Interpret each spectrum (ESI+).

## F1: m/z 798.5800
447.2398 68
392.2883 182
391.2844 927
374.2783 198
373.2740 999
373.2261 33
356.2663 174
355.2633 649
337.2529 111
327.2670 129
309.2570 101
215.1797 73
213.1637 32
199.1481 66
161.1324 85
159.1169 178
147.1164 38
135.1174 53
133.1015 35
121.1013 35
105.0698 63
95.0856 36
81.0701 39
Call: Small ions: 161.1324 C12H17+, 159.1169 C12H15+, 105.0698 C8H9+. RT = 274 s

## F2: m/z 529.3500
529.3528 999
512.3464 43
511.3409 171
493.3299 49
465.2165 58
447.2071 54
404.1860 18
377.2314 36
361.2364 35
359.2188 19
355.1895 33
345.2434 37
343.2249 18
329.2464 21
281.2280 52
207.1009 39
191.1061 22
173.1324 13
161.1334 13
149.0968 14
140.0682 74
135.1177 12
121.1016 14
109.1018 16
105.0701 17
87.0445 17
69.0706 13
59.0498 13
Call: Assigned ions: 511.3409 C30H48NaO5+, 355.1895 C20H28NaO4+, 345.2434 C22H33O3+, 281.2280 C21H29+, 207.1009 C12H15O3+, 191.1061 C12H15O2+. Ion formula probably C30H50NaO6+. Estimated probability 0.53. RT = 277 s

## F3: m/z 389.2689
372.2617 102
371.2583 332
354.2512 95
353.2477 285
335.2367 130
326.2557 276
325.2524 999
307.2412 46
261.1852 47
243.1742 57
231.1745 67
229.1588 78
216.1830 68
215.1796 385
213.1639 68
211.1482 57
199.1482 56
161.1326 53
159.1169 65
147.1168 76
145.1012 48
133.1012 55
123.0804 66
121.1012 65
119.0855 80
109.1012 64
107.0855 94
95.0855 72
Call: [M+H]+ of C24H36O4; a weak lead is 3,12-Diketocholanic acid, CC(CCC(=O)O)C1CCC2C3CCC4CC(=O)CCC4(C)C3CC(=O)C12C or something close to it. Class: Steroids and steroid derivatives. Estimated probability 0.52. RT = 282 s.
Possible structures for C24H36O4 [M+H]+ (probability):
  3,12-Diketocholanic acid, CC(CCC(=O)O)C1CCC2C3CCC4CC(=O)CCC4(C)C3CC(=O)C12C 40%
  7,12-Dioxo-5beta-cholan-24-oic acid, CC(CCC(=O)O)C1CCC2C3C(=O)CC4CCCCC4(C)C3CC(=O)C12C 4%
  not listed 56%

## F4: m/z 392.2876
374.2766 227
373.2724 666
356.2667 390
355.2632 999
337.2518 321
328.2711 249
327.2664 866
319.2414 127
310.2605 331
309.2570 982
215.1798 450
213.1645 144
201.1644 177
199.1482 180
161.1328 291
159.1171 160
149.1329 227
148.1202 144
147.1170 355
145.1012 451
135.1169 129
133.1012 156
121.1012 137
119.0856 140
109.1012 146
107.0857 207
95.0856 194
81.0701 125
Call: [M+H]+ of C24H38O4; probably 12-Ketolithocholic acid, CC(CCC(=O)O)C1CCC2C3CCC4CC(O)CCC4(C)C3CC(=O)C12C or a near isomer. Class: Steroids and steroid derivatives. The selected precursor is its M+1 isotope peak. Estimated probability 0.78. RT = 287 s

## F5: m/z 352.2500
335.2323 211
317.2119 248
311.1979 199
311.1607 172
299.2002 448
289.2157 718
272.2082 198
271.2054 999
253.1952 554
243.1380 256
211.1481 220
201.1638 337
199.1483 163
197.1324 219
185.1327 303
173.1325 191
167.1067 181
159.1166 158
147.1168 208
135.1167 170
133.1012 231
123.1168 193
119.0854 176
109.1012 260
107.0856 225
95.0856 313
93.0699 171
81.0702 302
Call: Fragment formulas: 289.2157 C19H29O2+, 271.2054 C19H27O+, 253.1952 C19H25+. Ion formula probably C20H34NO4+. Estimated probability 0.74. RT = 290 s

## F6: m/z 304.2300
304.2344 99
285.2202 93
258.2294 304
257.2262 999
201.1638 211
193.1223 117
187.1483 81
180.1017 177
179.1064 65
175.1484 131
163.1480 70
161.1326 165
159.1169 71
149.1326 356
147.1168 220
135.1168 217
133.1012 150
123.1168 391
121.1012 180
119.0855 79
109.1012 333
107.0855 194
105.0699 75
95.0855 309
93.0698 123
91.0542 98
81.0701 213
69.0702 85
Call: Small ions: 95.0855 C7H11+, 93.0698 C7H9+, 81.0701 C6H9+. RT = 295 s

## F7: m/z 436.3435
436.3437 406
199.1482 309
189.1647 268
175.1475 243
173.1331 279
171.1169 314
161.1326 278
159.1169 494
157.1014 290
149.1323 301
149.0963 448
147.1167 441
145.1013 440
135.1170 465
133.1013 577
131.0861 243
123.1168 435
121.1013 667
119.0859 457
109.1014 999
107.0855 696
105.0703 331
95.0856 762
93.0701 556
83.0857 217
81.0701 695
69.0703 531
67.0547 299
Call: Tentative formulas, best first: C26H46NO4+ 0.67. The first would be C26H45NO4 as [M+H]+. Under C26H46NO4+: main product ions: 133.1013 C10H13+, 121.1013 C9H13+, 109.1014 C8H13+, 107.0855 C8H11+, 95.0856 C7H11+, 81.0701 C6H9+. RT = 299 s

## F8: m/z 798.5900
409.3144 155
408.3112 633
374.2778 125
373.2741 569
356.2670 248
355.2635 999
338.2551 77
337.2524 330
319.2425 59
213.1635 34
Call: Ion formula probably C48H80NO8+. Another ion of the same compound would help confirm this. Estimated probability 0.85. RT = 300 s

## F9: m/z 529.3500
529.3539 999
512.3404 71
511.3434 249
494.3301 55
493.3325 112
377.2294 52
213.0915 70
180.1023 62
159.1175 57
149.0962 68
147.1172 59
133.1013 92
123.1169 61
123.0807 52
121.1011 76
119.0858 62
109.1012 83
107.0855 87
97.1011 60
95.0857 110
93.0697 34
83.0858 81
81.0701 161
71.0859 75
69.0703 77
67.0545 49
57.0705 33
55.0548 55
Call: Assigned ions: 133.1013 C10H13+, 95.0857 C7H11+, 81.0701 C6H9+. C30H50NaO6+; most likely C30H50O6 as [M+Na]+. No structure assigned. Estimated probability 0.95. RT = 301 s.
Possible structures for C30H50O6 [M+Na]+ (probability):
  CC(=CC1C(C(C)=CCC(O)CC(O)C(C)CC(C)C)C(C)=CC2(C)C(O)CC(O)C(C)C12)C(=O)O (in silico) 5%
  Levantilide B, CCC(=O)CCCC1OC(=O)C=CC=CCC(O)CC(O)C(C)C(O)C(C)CC(C)=CC(C)CC1C 3%
  CC(=CC1C(C(C)=CCC(O)CC(O)C(C)CC(C)C)C(C)=CC2(C)C(O)C(O)CC(C)C12)C(=O)O (in silico) 3%
  not listed 89%

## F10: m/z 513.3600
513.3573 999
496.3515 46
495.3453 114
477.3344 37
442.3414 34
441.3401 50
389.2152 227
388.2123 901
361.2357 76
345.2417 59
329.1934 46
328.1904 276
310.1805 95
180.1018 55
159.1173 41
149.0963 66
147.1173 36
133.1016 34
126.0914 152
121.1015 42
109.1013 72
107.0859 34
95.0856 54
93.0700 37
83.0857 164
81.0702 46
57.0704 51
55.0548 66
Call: Ion formula probably C32H49O5+. This scan alone may not settle the call. Much of the strong signal is not assigned to this ion. RT = 302 s

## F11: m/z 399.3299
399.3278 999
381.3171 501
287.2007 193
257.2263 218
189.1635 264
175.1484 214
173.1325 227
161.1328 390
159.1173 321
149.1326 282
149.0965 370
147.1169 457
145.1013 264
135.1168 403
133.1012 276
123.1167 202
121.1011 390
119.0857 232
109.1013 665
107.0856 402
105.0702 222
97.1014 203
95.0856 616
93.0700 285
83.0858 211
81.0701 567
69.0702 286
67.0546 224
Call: Tentative formulas, best first: C24H47O2S+ 0.24. Small ions: 109.1013 C8H13+, 95.0856 C7H11+, 81.0701 C6H9+. RT = 302 s

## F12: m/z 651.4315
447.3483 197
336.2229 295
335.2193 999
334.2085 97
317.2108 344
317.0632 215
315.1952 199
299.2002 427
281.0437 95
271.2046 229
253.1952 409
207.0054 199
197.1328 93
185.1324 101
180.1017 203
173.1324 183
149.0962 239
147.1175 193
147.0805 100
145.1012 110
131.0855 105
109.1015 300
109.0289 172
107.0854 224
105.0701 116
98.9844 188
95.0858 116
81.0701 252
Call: Small ions: 109.1015 C8H13+, 107.0854 C8H11+, 81.0701 C6H9+. RT = 304 s

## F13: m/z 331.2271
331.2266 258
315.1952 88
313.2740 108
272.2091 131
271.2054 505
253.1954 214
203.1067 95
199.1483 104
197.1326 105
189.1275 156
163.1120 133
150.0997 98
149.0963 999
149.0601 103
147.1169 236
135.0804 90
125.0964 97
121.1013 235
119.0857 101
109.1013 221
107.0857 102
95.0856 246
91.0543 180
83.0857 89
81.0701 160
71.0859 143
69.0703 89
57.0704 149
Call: Assigned ions: 271.2054 C19H27O+, 149.0963 C10H13O+, 95.0856 C7H11+. C21H31O3+; most likely C21H30O3 as [M+H]+. No structure assigned. Class: Prenol lipids. Estimated probability 0.88. RT = 308 s

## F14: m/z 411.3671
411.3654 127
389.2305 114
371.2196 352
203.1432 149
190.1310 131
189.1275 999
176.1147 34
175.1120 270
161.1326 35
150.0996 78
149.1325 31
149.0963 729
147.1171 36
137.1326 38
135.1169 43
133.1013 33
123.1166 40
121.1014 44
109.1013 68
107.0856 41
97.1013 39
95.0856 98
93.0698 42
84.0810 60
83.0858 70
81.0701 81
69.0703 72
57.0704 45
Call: Small ions: 95.0856 C7H11+, 81.0701 C6H9+, 69.0703 C5H9+. RT = 310 s

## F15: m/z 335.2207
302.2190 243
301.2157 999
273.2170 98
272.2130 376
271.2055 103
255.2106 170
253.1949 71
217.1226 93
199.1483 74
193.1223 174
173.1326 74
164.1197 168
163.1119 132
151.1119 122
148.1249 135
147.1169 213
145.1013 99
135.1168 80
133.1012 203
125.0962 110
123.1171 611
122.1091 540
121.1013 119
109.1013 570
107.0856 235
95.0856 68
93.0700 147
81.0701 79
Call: Assigned ions: 147.1169 C11H15+, 123.1171 C9H15+, 109.1013 C8H13+, 107.0856 C8H11+. C20H31O4+; most likely C20H30O4 as [M+H]+. No structure assigned. Estimated probability 0.89. RT = 311 s.
Possible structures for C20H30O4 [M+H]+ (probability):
  9,13-Epidioxy-8(14)-abieten-18-oic acid, CC(C)C12C=C3CCC4C(C)(C(=O)O)CCCC4(C)C3(CC1)OO2 12%
  CC(C)(OO)C1=CC2=CCC3C(C)(C(=O)O)CCCC3(C)C2CC1 5%
  CC(C)C1=CC23CCC4C(C)(C(=O)O)CCCC4(C)C2CC1OO3 4%
  not listed 79%

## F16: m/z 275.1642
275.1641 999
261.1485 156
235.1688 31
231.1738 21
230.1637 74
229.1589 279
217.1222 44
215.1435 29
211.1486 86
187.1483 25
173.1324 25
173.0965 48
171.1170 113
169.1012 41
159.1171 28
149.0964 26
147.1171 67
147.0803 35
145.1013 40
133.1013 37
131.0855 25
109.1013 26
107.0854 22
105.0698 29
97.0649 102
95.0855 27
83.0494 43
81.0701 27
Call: Assigned ions: 261.1485 C16H21O3+, 229.1589 C16H21O+, 171.1170 C13H15+. [M+H]+ of C17H22O3; a weak lead is CC12CCCC3(OC1=O)C2CC=C1CC(=O)CCC13C or something close to it. Estimated probability 0.50. RT = 311 s.
Possible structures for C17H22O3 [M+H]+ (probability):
  CC12CCCC3(OC1=O)C2CC=C1CC(=O)CCC13C 12%
  CC1(C(=O)O)CCCC2(C)C3=CC(=O)CCC3=CCC12 7%
  CC12CCC(=O)C=C1CCC1C2=CCCC1(C)C(=O)O 6%
  CC1C(=O)CCC2(C)C1=CCC1(C(=O)O)CCCC=C21 5%
  not listed 70%

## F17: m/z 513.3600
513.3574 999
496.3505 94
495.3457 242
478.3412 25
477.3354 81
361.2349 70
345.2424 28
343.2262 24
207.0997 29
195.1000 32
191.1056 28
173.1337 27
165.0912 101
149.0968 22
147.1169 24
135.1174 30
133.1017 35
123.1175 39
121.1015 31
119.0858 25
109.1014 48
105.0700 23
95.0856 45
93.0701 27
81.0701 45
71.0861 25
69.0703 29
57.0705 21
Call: Ion formula probably C32H49O5+. This scan alone may not settle the call. Estimated probability 0.64. RT = 313 s.
Possible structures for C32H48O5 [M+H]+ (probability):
  AKBA, CC(=O)OC1CCC2(C)C(CCC3(C)C2C(=O)C=C2C4C(C)C(C)CCC4(C)CCC23C)C1(C)C(=O)O 18%
  not listed 82%

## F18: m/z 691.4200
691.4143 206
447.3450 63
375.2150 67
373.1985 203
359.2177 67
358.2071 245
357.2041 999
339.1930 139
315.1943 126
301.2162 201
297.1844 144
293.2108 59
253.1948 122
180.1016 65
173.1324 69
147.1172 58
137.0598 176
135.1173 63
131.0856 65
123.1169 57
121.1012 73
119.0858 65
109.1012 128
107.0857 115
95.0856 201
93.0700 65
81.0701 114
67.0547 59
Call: Ion formula probably C40H60NaO8+. This scan alone may not settle the call. Estimated probability 0.68. RT = 313 s

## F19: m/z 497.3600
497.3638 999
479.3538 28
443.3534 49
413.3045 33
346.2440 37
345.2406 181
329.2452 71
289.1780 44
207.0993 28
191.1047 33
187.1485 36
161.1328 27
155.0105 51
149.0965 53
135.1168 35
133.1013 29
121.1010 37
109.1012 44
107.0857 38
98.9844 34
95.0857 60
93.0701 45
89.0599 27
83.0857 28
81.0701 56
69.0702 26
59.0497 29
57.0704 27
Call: Ion formula probably C30H50NaO4+. This scan alone may not settle the call. Estimated probability 0.70. RT = 317 s

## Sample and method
Species: Rattus norvegicus
Mass spectrometer: Q Exactive
Study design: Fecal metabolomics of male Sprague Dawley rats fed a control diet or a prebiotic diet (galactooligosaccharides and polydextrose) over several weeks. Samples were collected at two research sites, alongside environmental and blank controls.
Material: feces
Title: ONR RatStudy
